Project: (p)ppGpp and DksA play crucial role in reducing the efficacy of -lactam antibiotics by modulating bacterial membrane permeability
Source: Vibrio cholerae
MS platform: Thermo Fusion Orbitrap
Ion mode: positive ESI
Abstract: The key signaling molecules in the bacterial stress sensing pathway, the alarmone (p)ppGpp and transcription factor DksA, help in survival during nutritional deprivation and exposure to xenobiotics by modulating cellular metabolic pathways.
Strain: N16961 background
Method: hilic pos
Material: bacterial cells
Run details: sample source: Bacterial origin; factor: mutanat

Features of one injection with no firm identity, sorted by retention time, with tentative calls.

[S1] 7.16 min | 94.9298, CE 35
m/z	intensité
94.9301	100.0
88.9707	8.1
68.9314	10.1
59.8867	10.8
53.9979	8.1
Reads as inorganic or metal-containing ion.

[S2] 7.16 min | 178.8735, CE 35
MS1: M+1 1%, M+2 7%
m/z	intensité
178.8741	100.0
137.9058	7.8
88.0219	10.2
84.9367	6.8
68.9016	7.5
Reads as inorganic or metal-containing ion.

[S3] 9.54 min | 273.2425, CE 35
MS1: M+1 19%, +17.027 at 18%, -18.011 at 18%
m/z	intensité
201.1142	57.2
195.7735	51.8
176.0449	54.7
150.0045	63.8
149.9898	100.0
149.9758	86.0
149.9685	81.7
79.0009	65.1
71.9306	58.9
Best ion formula, uncertain: C16H33O3+. Some main peaks are unassigned, so the spectrum may be mixed.

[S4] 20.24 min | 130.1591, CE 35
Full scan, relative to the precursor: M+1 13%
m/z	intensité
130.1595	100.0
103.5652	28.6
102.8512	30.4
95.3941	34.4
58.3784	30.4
The ion is C8H20N+. This scan alone may not settle the call.
